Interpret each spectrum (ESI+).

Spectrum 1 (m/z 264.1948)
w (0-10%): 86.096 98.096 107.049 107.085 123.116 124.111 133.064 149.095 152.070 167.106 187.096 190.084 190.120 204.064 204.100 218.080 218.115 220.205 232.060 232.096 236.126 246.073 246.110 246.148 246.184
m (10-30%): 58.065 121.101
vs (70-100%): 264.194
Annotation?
C16H26NO2+; most likely C16H25NO2 as [M+H]+. No structure assigned. Confidence 0.78. Elutes at 4.2 min.
Fragment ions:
- 58.065 C3H8N+
- 86.096 C5H12N+ loss of C11H14O2
- 98.096 C6H12N+ loss of C10H14O2
- 107.049 C7H7O+ loss of C9H19NO
- 107.085 C8H11+ loss of C8H15NO2
- 121.101 C9H13+ loss of C7H13NO2
- 123.116 C9H15+ loss of C7H11NO2
- 124.111 C8H14N+ loss of C8H12O2
- 133.064 C9H9O+ loss of C7H17NO
- 149.095 C10H13O+ loss of C6H13NO
- 152.070 C8H10NO2+ loss of C8H16
- 167.106 C10H15O2+ loss of C6H11N
- 220.205 C15H26N+ loss of CO2
- 246.184 C16H24NO+ loss of H2O
- 264.194 precursor

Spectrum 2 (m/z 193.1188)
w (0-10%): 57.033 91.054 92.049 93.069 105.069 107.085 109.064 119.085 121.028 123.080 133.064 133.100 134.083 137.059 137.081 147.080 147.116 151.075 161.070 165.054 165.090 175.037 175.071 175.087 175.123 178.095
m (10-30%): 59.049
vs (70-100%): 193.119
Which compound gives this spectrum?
Tentative composition C8H13N6+. The call may need more than this one scan. Elutes at 3.2 min.

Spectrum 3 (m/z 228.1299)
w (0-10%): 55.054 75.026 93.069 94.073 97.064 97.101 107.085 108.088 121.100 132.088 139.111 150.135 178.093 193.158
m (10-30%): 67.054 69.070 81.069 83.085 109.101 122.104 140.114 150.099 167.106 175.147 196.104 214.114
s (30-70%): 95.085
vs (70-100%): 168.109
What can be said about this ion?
The ion is C12H19O4+. What was isolated is the M+1 isotope of that ion. Elutes at 8.4 min.

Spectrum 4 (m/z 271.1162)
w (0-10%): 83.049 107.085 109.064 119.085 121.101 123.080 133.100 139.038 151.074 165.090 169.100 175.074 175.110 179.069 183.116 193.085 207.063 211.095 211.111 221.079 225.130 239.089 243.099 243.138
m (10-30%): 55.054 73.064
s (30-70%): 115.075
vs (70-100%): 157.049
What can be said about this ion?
C13H19O6+; most likely C13H18O6 as [M+H]+. No structure assigned. Confidence 0.88. Elutes at 5.7 min.
Fragment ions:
- 55.054 C4H7+
- 73.064 C4H9O+ loss of C9H10O5
- 83.049 C5H7O+ loss of C8H12O5
- 115.075 C6H11O2+ loss of C7H8O4
- 157.049 C7H9O4+ loss of C6H10O2
- 179.069 C10H11O3+ loss of C3H8O3
- 193.085 C11H13O3+ loss of C2H6O3

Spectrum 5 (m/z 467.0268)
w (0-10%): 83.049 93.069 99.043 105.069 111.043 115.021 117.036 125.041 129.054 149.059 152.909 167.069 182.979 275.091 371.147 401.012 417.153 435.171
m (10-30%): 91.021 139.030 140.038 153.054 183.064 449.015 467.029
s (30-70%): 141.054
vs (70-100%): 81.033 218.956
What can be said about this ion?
Mass differences fit H2O to 449.015. Small ions: 153.054 C8H9O3+, 105.069 C8H9+, 81.033 C5H5O+. No confident formula. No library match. Elutes at 6.6 min.

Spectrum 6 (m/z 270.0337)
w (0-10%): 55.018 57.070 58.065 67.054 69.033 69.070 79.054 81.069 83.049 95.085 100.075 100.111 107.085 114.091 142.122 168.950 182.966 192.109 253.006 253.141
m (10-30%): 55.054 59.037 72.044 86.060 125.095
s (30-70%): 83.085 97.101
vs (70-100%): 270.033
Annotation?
Small ions: 72.044 C3H6NO+, 69.070 C5H9+, 69.033 C4H5O+, 67.054 C5H7+, 57.070 C4H9+, 55.054 C4H7+, 55.018 C3H3O+. Candidate ion formulas, none certain: C12H13ClNO2S+ (score 0.37, explains 89%). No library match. Elutes at 7.9 min.

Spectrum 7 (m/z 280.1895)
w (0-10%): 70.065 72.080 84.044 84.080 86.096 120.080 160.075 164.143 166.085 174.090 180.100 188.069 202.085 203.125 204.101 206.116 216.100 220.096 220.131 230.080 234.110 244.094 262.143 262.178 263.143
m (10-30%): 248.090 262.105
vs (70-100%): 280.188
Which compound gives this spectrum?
Probably not a sample metabolite as such: calcium adduct ion, CaC10H30N3O3+. Confidence 0.55. Elutes at 2.7 min.

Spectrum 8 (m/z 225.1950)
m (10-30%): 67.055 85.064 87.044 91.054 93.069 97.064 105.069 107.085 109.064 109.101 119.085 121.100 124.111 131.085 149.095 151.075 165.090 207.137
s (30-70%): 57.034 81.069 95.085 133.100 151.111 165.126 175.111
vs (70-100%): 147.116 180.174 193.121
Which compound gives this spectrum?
Tentatively Dicyclohexylurea, O=C(NC1CCCCC1)NC1CCCCC1 (C13H24N2O, [M+H]+). A better scan would help confirm this. Confidence 0.65. Elutes at 8.3 min.
Fragment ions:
- 57.034 C3H5O+ loss of C10H20N2
- 67.055 C5H7+ loss of C8H18N2O
- 81.069 C6H9+ loss of C7H16N2O
- 85.064 C5H9O+ loss of C8H16N2
- 91.054 C7H7+ loss of C6H18N2O
- 93.069 C7H9+ loss of C6H16N2O
- 95.085 C7H11+ loss of C6H14N2O
- 97.064 C6H9O+ loss of C7H16N2
- 105.069 C8H9+ loss of C5H16N2O
- 107.085 C8H11+ loss of C5H14N2O
- 109.064 C7H9O+ loss of C6H16N2
- 109.101 C8H13+ loss of C5H12N2O
- 119.085 C9H11+ loss of C4H14N2O
- 121.100 C9H13+ loss of C4H12N2O
- 124.111 C8H14N+ loss of C5H11NO
- 133.100 C10H13+ loss of C3H12N2O
- 147.116 C11H15+ loss of C2H10N2O
- 151.111 C10H15O+ loss of C3H10N2
- 165.126 C11H17O+ loss of C2H8N2
- 180.174 C12H22N+ loss of CH3NO
Possible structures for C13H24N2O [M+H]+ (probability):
- 0.65 Dicyclohexylurea, O=C(NC1CCCCC1)NC1CCCCC1
- 0.35 not listed

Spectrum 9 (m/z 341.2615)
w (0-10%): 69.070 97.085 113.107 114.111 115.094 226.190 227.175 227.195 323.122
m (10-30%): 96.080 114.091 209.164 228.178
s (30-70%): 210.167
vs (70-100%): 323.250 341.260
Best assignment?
Tentative composition C18H34N3O3+. What was isolated is the M+1 isotope of that ion. Elutes at 3.9 min.

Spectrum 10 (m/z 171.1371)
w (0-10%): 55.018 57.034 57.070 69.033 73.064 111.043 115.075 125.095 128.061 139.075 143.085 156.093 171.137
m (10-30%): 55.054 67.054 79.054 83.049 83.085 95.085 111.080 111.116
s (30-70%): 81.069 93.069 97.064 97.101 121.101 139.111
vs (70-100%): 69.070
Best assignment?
A weak lead: FA 9:1 methyl ester, C10H18O2, [M+H]+. Confidence 0.52. Elutes at 7.5 min.
Fragment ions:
- 55.054 C4H7+ loss of C6H12O2
- 57.034 C3H5O+ loss of C7H14O
- 57.070 C4H9+ loss of C6H10O2
- 67.054 C5H7+ loss of C5H12O2
- 69.070 C5H9+ loss of C5H10O2
- 79.054 C6H7+ loss of C4H12O2
- 81.069 C6H9+ loss of C4H10O2
- 83.049 C5H7O+ loss of C5H12O
- 83.085 C6H11+ loss of C4H8O2
- 93.069 C7H9+ loss of C3H10O2
- 95.085 C7H11+ loss of C3H8O2
- 97.064 C6H9O+ loss of C4H10O
- 97.101 C7H13+ loss of C3H6O2
- 111.080 C7H11O+ loss of C3H8O
- 111.116 C8H15+ loss of C2H4O2
- 121.101 C9H13+ loss of CH6O2
- 139.111 C9H15O+ loss of CH4O
- 171.137 precursor

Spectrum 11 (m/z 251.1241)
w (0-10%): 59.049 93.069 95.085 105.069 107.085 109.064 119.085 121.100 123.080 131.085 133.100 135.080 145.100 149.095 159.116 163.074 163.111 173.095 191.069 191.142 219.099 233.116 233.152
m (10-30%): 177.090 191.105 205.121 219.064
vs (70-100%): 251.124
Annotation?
C12H20NaO4+; most likely C12H20O4 as [M+Na]+. No structure assigned. A better scan would help confirm this. Confidence 0.77. Elutes at 8.0 min.
Fragment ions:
- 59.049 C3H7O+ loss of C9H13NaO3
- 93.069 C7H9+ loss of C5H11NaO4
- 95.085 C7H11+ loss of C5H9NaO4
- 105.069 C8H9+ loss of C4H11NaO4
- 107.085 C8H11+ loss of C4H9NaO4
- 109.064 C7H9O+ loss of C5H11NaO3
- 119.085 C9H11+ loss of C3H9NaO4
- 121.100 C9H13+ loss of C3H7NaO4
- 123.080 C8H11O+ loss of C4H9NaO3
- 131.085 C10H11+ loss of C2H9NaO4
- 133.100 C10H13+ loss of C2H7NaO4
- 135.080 C9H11O+ loss of C3H9NaO3
- 145.100 C11H13+ loss of CH7NaO4
- 149.095 C10H13O+ loss of C2H7NaO3
- 159.116 C12H15+ loss of H5NaO4
- 163.074 C10H11O2+ loss of C2H9NaO2
- 163.111 C11H15O+ loss of CH5NaO3
- 173.095 C12H13O+ loss of H7NaO3
- 177.090 C11H13O2+ loss of CH7NaO2
- 191.105 C12H15O2+ loss of H5NaO2
- 219.099 C11H16NaO3+ loss of CH4O
- 251.124 precursor

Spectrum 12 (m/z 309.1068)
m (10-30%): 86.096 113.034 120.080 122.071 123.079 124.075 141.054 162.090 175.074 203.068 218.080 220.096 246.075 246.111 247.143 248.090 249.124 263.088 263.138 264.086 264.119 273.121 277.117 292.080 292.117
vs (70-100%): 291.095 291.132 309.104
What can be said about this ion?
Tentative composition C14H17N2O6+. Confidence 0.76. Elutes at 3.1 min.
Fragment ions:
- 86.096 C5H12N+
- 113.034 C4H5N2O2+ loss of C10H12O4
- 120.080 C8H10N+ loss of C6H7NO6
- 124.075 C7H10NO+ loss of C7H7NO5
- 141.054 C7H9O3+ loss of C7H8N2O3
- 162.090 C10H12NO+ loss of C4H5NO5
- 175.074 C11H11O2+ loss of C3H6N2O4
- 218.080 C12H12NO3+ loss of C2H5NO3
- 220.096 C12H14NO3+ loss of C2H3NO3
- 246.075 C13H12NO4+ loss of CH5NO2
- 248.090 C13H14NO4+ loss of CH3NO2
- 264.086 C13H14NO5+ loss of CH3NO
- 291.095 C14H15N2O5+ loss of H2O
- 292.080 C14H14NO6+ loss of NH3
- 309.104 precursor

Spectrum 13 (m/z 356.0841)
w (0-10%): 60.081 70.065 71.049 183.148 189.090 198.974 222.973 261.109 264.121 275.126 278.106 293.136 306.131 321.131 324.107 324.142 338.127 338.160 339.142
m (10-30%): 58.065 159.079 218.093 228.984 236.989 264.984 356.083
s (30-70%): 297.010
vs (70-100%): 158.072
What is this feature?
Mass differences fit C3H9N to 297.010. Small ions: 70.065 C4H8N+, 60.081 C3H10N+, 58.065 C3H8N+. No confident formula. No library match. Elutes at 5.6 min.

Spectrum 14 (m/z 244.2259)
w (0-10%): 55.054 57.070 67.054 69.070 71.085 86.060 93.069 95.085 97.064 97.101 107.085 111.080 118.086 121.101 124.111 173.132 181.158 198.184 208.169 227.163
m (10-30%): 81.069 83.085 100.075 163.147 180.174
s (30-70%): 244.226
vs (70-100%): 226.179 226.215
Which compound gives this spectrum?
C14H30NO2+; most likely C14H29NO2 as [M+H]+. No structure assigned. Confidence 0.81. Elutes at 7.5 min.
Fragment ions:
- 57.070 C4H9+ loss of C10H21NO2
- 81.069 C6H9+ loss of C8H21NO2
- 83.085 C6H11+ loss of C8H19NO2
- 86.060 C4H8NO+ loss of C10H22O
- 95.085 C7H11+ loss of C7H19NO2
- 97.101 C7H13+ loss of C7H17NO2
- 100.075 C5H10NO+ loss of C9H20O
- 107.085 C8H11+ loss of C6H19NO2
- 121.101 C9H13+ loss of C5H17NO2
- 163.147 C12H19+ loss of C2H11NO2
- 180.174 C12H22N+ loss of C2H8O2
- 181.158 C12H21O+ loss of C2H9NO
- 198.184 C12H24NO+ loss of C2H6O
- 226.215 C14H28NO+ loss of H2O
- 244.226 precursor

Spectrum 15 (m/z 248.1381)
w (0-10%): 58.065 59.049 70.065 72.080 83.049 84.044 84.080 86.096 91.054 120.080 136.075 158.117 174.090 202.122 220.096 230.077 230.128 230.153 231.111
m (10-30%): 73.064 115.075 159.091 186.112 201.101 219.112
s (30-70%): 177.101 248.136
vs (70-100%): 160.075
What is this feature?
Tentatively 3-amino-N-[2-(5-hydroxy-1H-indol-3-yl)ethyl]propanamide, NCCC(=O)NCCc1c[nH]c2ccc(O)cc12 (C13H17N3O2, [M+H]+). Confidence 0.66. Elutes at 2.9 min.
Fragment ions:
- 59.049 C3H7O+ loss of C10H11N3O
- 73.064 C4H9O+ loss of C9H9N3O
- 86.096 C5H12N+ loss of C8H6N2O2
- 91.054 C7H7+ loss of C6H11N3O2
- 115.075 C6H11O2+ loss of C7H7N3
- 159.091 C10H11N2+ loss of C3H7NO2
- 160.075 C10H10NO+ loss of C3H8N2O
- 177.101 C10H13N2O+ loss of C3H5NO
- 201.101 C12H13N2O+ loss of CH5NO
- 219.112 C12H15N2O2+ loss of CH3N
- 230.128 C13H16N3O+ loss of H2O
- 231.111 C13H15N2O2+ loss of NH3
- 248.136 precursor
Possible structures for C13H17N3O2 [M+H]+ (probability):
- 0.66 3-amino-N-[2-(5-hydroxy-1H-indol-3-yl)ethyl]propanamide, NCCC(=O)NCCc1c[nH]c2ccc(O)cc12
- 0.34 not listed

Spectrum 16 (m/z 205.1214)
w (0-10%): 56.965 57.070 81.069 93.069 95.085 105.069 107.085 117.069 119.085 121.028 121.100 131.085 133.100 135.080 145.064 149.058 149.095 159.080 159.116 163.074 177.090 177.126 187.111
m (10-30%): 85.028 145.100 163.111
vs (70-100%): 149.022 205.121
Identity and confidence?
The ion is C13H17O2+. Elutes at 8.1 min.

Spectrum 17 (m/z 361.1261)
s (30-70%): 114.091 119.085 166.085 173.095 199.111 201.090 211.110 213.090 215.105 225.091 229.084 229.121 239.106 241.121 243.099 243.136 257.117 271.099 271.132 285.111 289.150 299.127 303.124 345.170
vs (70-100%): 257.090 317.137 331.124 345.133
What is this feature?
The ion is C19H21O7+. A better scan would help confirm this. Confidence 0.95. Elutes at 5.5 min.
Fragment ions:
- 119.085 C9H11+
- 173.095 C12H13O+ loss of C7H8O6
- 199.111 C14H15O+ loss of C5H6O6
- 201.090 C13H13O2+ loss of C6H8O5
- 211.110 C15H15O+ loss of C4H6O6
- 213.090 C14H13O2+ loss of C5H8O5
- 225.091 C15H13O2+ loss of C4H8O5
- 229.084 C14H13O3+ loss of C5H8O4
- 229.121 C15H17O2+ loss of C4H4O5
- 239.106 C16H15O2+ loss of C3H6O5
- 241.121 C16H17O2+ loss of C3H4O5
- 257.117 C16H17O3+ loss of C3H4O4
- 271.132 C17H19O3+ loss of C2H2O4
- 285.111 C17H17O4+ loss of C2H4O3
- 299.127 C18H19O4+ loss of CH2O3
- 317.137 C18H21O5+ loss of CO2

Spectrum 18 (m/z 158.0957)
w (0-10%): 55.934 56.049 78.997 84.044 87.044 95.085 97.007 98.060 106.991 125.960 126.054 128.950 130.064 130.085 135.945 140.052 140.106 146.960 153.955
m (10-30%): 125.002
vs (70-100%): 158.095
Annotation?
Tentative composition C11H12N+. Another ion of the same compound would help confirm this. Elutes at 3.2 min.

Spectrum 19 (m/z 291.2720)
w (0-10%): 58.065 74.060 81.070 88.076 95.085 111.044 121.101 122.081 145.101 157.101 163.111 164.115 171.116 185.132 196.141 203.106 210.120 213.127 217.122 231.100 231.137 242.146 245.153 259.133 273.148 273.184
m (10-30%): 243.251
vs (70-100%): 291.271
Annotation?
Small ions: 88.076 C4H10NO+, 81.070 C6H9+, 74.060 C3H8NO+, 58.065 C3H8N+. No confident formula. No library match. Elutes at 8.6 min.

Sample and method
Source given for the study: environmental samples
Study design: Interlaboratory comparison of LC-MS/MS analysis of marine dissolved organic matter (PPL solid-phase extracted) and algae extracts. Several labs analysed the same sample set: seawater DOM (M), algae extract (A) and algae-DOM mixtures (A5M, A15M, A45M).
Run details: extract: PPL solid-phase extraction; method: laboratory 16; material: algae extract 5% in marine DOM
Project: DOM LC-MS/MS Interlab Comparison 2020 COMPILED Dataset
